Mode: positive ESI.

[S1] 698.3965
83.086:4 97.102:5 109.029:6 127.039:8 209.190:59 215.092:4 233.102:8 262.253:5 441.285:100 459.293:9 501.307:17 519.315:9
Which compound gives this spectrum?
Formula candidates: C32H60NO15+ (77% of fragment height). The first would be C32H56O15 as [M+NH4]+. Assuming C32H60NO15+: fragments: 501.307 C26H45O9+, 441.285 C24H41O7+, 262.253 C18H32N+, 233.102 C10H17O6+, 215.092 C10H15O5+, 209.190 C14H25O+, 127.039 C6H7O3+, 109.029 C6H5O2+, 97.102 C7H13+, 83.086 C6H11+. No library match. Elutes at 14.2 min.

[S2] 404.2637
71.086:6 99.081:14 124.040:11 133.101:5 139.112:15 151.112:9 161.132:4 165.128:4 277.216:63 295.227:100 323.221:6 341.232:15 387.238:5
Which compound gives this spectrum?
Likely formula C20H34O7 ([M+NH4]+, ion C20H38NO7+). Confidence 0.89. Elutes at 14.2 min.
Peak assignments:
  71.086 C5H11+
  99.081 C6H11O+
  133.101 C10H13+
  139.112 C9H15O+
  151.112 C10H15O+
  161.132 C12H17+
  165.128 C11H17O+
  277.216 C18H29O2+ loss of C2H9NO5
  295.227 C18H31O3+ loss of C2H7NO4
  341.232 C19H33O5+ loss of CH5NO2
  387.238 C20H35O7+ loss of NH3

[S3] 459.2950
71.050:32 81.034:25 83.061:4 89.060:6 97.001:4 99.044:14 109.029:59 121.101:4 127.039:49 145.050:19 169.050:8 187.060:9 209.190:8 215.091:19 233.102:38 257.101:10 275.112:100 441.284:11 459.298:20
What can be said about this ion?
Ion formula probably C24H43O8+. Confidence 0.59. Elutes at 14.3 min.
Peak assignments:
  71.050 C4H7O+
  81.034 C5H5O+
  89.060 C4H9O2+
  99.044 C5H7O2+
  109.029 C6H5O2+
  121.101 C9H13+
  127.039 C6H7O3+
  145.050 C6H9O4+
  169.050 C8H9O4+
  187.060 C8H11O5+
  209.190 C14H25O+
  215.091 C10H15O5+
  233.102 C10H17O6+
  257.101 C12H17O6+
  275.112 C12H19O7+ loss of C12H24O
  441.284 C24H41O7+ loss of H2O
  459.298 precursor

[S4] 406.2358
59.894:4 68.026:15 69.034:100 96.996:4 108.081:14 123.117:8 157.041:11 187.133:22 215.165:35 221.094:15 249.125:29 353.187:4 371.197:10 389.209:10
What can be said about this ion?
Precursor loses NH3 to 389.209. Fragments with one fitting formula: 123.117 C9H15+, 108.081 C7H10N+. Formula: undetermined. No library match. Elutes at 14.6 min.

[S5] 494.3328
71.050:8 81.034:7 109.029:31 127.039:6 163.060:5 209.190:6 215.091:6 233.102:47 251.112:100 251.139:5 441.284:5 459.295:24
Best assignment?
Precursor loses H2O + NH3 to 459.295. Formula candidates: C24H48NO9+ (77% of fragment height). The first would be C24H44O9 as [M+NH4]+. Assuming C24H48NO9+: fragment formulas: 459.295 C24H43O8+, 441.284 C24H41O7+, 251.112 C10H19O7+, 233.102 C10H17O6+, 215.091 C10H15O5+, 209.190 C14H25O+, 163.060 C6H11O5+, 127.039 C6H7O3+, 109.029 C6H5O2+, 81.034 C5H5O+, 71.050 C4H7O+. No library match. Elutes at 14.7 min.

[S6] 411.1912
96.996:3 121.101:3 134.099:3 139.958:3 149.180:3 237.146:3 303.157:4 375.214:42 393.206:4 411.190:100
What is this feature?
Ion formula probably C20H33ClNaO5+. Confidence 0.65. Elutes at 14.8 min.
Peak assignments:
  121.101 C9H13+
  237.146 C12H22NaO3+ loss of C8H11ClO2
  303.157 C16H24NaO4+ loss of C4H9ClO
  375.214 C20H32NaO5+ loss of HCl
  411.190 precursor

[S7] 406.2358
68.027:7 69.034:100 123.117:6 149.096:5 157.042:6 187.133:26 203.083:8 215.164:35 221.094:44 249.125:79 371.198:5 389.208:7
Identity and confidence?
Fragments with one fitting formula: 149.096 C10H13O+, 123.117 C9H15+. Formula: undetermined. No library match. Elutes at 15.0 min.

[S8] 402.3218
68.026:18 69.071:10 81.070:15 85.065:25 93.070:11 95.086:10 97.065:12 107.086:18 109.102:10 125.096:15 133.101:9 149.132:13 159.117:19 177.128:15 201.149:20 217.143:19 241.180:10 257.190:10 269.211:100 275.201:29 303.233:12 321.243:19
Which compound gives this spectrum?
Likely formula C22H40O5 ([M+NH4]+, ion C22H44NO5+). Confidence 0.78. Elutes at 15.2 min.
Peak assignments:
  69.071 C5H9+
  81.070 C6H9+
  85.065 C5H9O+
  93.070 C7H9+
  95.086 C7H11+
  97.065 C6H9O+
  107.086 C8H11+
  109.102 C8H13+
  125.096 C8H13O+
  133.101 C10H13+
  149.132 C11H17+
  159.117 C12H15+
  177.128 C12H17O+
  201.149 C11H21O3+
  217.143 C11H21O4+ loss of C11H23NO
  241.180 C14H25O3+ loss of C8H19NO2
  269.211 C16H29O3+ loss of C6H15NO2
  303.233 C20H31O2+ loss of C2H13NO3
  321.243 C20H33O3+ loss of C2H11NO2

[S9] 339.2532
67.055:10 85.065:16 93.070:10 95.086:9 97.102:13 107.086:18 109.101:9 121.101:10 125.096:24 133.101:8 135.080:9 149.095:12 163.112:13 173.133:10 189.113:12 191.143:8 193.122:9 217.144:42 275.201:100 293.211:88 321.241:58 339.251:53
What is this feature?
Precursor loses C2H6O to 293.211. Fragments with one fitting formula: 163.112 C11H15O+, 135.080 C9H11O+, 133.101 C10H13+, 125.096 C8H13O+, 121.101 C9H13+, 109.101 C8H13+, 107.086 C8H11+, 97.102 C7H13+, 95.086 C7H11+, 93.070 C7H9+, 85.065 C5H9O+. Formula: undetermined. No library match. Elutes at 15.3 min.

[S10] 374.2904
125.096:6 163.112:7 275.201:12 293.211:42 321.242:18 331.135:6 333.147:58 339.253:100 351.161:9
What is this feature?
Ion formula probably C20H40NO5+. Confidence 0.55. Elutes at 15.3 min.
Peak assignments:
  125.096 C8H13O+
  163.112 C11H15O+
  275.201 C18H27O2+ loss of C2H13NO3
  293.211 C18H29O3+ loss of C2H11NO2
  321.242 C20H33O3+ loss of 2 H2O + NH3
  339.253 C20H35O4+ loss of H2O + NH3

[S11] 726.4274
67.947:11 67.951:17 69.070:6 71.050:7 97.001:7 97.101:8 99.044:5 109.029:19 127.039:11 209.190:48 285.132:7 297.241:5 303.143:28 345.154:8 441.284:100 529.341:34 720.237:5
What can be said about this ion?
Fragments with one fitting formula: 127.039 C6H7O3+, 109.029 C6H5O2+, 97.101 C7H13+, 69.070 C5H9+. Formula: undetermined. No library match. Elutes at 15.5 min.

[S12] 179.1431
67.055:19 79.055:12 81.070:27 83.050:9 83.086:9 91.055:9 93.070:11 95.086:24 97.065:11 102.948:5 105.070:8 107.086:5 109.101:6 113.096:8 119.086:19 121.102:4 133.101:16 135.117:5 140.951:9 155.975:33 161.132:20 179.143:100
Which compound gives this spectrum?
Composition C12H19O+; not identified further. Confidence 0.99. Elutes at 15.7 min.
Peak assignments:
  67.055 C5H7+ loss of C7H12O
  79.055 C6H7+ loss of C6H12O
  81.070 C6H9+ loss of C6H10O
  83.050 C5H7O+ loss of C7H12
  83.086 C6H11+ loss of C6H8O
  91.055 C7H7+ loss of C5H12O
  93.070 C7H9+ loss of C5H10O
  95.086 C7H11+ loss of C5H8O
  97.065 C6H9O+ loss of C6H10
  105.070 C8H9+ loss of C4H10O
  107.086 C8H11+ loss of C4H8O
  109.101 C8H13+ loss of C4H6O
  113.096 C7H13O+ loss of C5H6
  119.086 C9H11+ loss of C3H8O
  121.102 C9H13+ loss of C3H6O
  133.101 C10H13+ loss of C2H6O
  135.117 C10H15+ loss of C2H4O
  161.132 C12H17+ loss of H2O
  179.143 precursor

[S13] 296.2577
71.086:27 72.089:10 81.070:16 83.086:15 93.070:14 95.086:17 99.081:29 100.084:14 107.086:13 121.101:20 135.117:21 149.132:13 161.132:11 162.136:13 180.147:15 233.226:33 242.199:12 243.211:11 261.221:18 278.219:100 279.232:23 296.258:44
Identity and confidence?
Ion formula probably C18H34NO2+. This scan alone may not settle the call. Confidence 0.75. Elutes at 15.7 min.
Peak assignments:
  71.086 C5H11+
  81.070 C6H9+
  83.086 C6H11+
  93.070 C7H9+
  95.086 C7H11+
  99.081 C6H11O+ loss of C12H23NO
  107.086 C8H11+ loss of C10H23NO2
  121.101 C9H13+ loss of C9H21NO2
  135.117 C10H15+ loss of C8H19NO2
  149.132 C11H17+ loss of C7H17NO2
  161.132 C12H17+ loss of C6H17NO2
  233.226 C17H29+ loss of CH5NO2
  243.211 C18H27+ loss of 2 H2O + NH3
  261.221 C18H29O+ loss of H2O + NH3
  279.232 C18H31O2+ loss of NH3
  296.258 precursor

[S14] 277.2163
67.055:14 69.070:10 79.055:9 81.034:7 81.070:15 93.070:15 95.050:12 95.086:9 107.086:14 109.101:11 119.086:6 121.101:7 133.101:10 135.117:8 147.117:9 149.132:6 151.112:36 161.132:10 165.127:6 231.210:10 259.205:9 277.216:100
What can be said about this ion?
A weak lead: FA 18:3;O, C18H30O3, [M+H-H2O]+. Confidence 0.55. Elutes at 15.9 min.
Peak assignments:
  67.055 C5H7+
  69.070 C5H9+
  79.055 C6H7+ loss of C12H22O2
  81.034 C5H5O+ loss of C13H24O
  81.070 C6H9+ loss of C12H20O2
  93.070 C7H9+ loss of C11H20O2
  95.050 C6H7O+ loss of C12H22O
  95.086 C7H11+ loss of C11H18O2
  107.086 C8H11+ loss of C10H18O2
  109.101 C8H13+ loss of C10H16O2
  119.086 C9H11+ loss of C9H18O2
  121.101 C9H13+ loss of C9H16O2
  133.101 C10H13+ loss of C8H16O2
  135.117 C10H15+ loss of C8H14O2
  147.117 C11H15+ loss of C7H14O2
  149.132 C11H17+ loss of C7H12O2
  151.112 C10H15O+ loss of C8H14O
  161.132 C12H17+ loss of C6H12O2
  165.127 C11H17O+ loss of C7H12O
  231.210 C17H27+ loss of CH2O2
  259.205 C18H27O+ loss of H2O
  277.216 precursor

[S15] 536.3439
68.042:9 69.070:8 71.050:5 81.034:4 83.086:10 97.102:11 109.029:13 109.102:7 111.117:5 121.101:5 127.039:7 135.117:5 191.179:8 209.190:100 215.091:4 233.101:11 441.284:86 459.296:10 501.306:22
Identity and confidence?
Ion formula probably C26H50NO10+. Another ion of the same compound would help confirm this. Confidence 0.83. Elutes at 15.9 min.
Peak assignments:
  69.070 C5H9+
  71.050 C4H7O+
  81.034 C5H5O+
  83.086 C6H11+
  97.102 C7H13+
  109.029 C6H5O2+
  109.102 C8H13+
  111.117 C8H15+
  121.101 C9H13+
  127.039 C6H7O3+
  135.117 C10H15+
  191.179 C14H23+
  209.190 C14H25O+
  215.091 C10H15O5+
  233.101 C10H17O6+
  441.284 C24H41O7+ loss of C2H9NO3
  459.296 C24H43O8+ loss of C2H7NO2
  501.306 C26H45O9+ loss of H2O + NH3

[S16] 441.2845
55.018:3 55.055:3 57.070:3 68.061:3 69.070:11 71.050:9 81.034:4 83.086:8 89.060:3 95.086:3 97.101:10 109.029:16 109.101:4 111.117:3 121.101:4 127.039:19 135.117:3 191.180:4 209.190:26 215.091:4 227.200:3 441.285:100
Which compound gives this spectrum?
Fragments with one fitting formula: 135.117 C10H15+, 127.039 C6H7O3+, 121.101 C9H13+, 111.117 C8H15+, 109.101 C8H13+, 109.029 C6H5O2+, 97.101 C7H13+, 95.086 C7H11+, 89.060 C4H9O2+, 83.086 C6H11+, 81.034 C5H5O+. Formula: undetermined. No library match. Elutes at 16.0 min.

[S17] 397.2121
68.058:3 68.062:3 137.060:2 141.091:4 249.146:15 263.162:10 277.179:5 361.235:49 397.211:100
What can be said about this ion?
Likely formula C20H35ClO4 ([M+Na]+, ion C20H35ClNaO4+). Confidence 0.78. Elutes at 16.0 min.
Peak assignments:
  137.060 C8H9O2+
  141.091 C8H13O2+
  249.146 C13H22NaO3+ loss of C7H13ClO
  263.162 C14H24NaO3+ loss of C6H11ClO
  361.235 C20H34NaO4+ loss of HCl
  397.211 precursor

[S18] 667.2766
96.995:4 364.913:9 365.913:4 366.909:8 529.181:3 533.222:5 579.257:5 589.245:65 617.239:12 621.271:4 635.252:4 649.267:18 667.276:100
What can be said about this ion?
Likely formula C37H38N4O8 ([M+H]+, ion C37H39N4O8+). Class: Tetrapyrroles and derivatives. Confidence 0.73. Elutes at 16.4 min.
Peak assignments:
  589.245 C35H33N4O5+ loss of C2H6O3
  617.239 C36H33N4O6+ loss of CH6O2
  621.271 C36H37N4O6+ loss of CH2O2
  635.252 C36H35N4O7+ loss of CH4O
  649.267 C37H37N4O7+ loss of H2O
  667.276 precursor

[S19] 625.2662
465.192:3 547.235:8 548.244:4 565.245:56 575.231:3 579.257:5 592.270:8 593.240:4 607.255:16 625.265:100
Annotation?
Likely formula C35H36N4O7 ([M+H]+, ion C35H37N4O7+). Confidence 0.76. Elutes at 16.4 min.
Peak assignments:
  547.235 C33H31N4O4+ loss of C2H6O3
  565.245 C33H33N4O5+ loss of C2H4O2
  575.231 C34H31N4O5+ loss of CH6O2
  593.240 C34H33N4O6+ loss of CH4O
  607.255 C35H35N4O6+ loss of H2O
  625.265 precursor

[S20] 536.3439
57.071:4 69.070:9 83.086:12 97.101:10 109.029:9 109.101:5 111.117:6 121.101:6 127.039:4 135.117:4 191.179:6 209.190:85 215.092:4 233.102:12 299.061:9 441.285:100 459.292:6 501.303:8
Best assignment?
Formula candidates: C26H50NO10+ (84% of fragment height). Assuming C26H50NO10+: assigned ions: 441.285 C24H41O7+, 233.102 C10H17O6+, 215.092 C10H15O5+, 209.190 C14H25O+, 191.179 C14H23+, 135.117 C10H15+, 127.039 C6H7O3+, 121.101 C9H13+, 111.117 C8H15+, 109.101 C8H13+, 109.029 C6H5O2+, 97.101 C7H13+, 83.086 C6H11+, 69.070 C5H9+, 57.071 C4H9+. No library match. Elutes at 16.6 min.

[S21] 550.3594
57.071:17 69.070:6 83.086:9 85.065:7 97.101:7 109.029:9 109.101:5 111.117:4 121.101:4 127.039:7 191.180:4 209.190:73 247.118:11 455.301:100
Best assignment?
Formula candidates: C27H52NO10+ (84% of fragment height). Assuming C27H52NO10+: fragments: 455.301 C25H43O7+, 247.118 C11H19O6+, 209.190 C14H25O+, 191.180 C14H23+, 127.039 C6H7O3+, 121.101 C9H13+, 111.117 C8H15+, 109.101 C8H13+, 109.029 C6H5O2+, 97.101 C7H13+, 85.065 C5H9O+, 83.086 C6H11+, 69.070 C5H9+, 57.071 C4H9+. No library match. Elutes at 16.6 min.

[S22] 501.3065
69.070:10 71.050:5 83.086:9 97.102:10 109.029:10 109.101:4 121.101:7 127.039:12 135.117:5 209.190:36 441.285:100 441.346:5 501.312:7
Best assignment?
Ion formula probably C26H45O9+. Another ion of the same compound would help confirm this. Confidence 0.89. Elutes at 16.6 min.
Peak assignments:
  69.070 C5H9+
  71.050 C4H7O+
  83.086 C6H11+
  97.102 C7H13+
  109.029 C6H5O2+
  109.101 C8H13+
  121.101 C9H13+
  127.039 C6H7O3+
  135.117 C10H15+
  209.190 C14H25O+
  441.285 C24H41O7+ loss of C2H4O2
  501.312 precursor

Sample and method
Sample origin: Solanum
Instrument: Q Exactive Plus
Preparation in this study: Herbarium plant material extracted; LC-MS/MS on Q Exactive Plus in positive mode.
Method: positive mode, Q Exactive Plus
Material: herbarium plant specimen
Study: RFA Herbarium Solanum samples 2018
Repository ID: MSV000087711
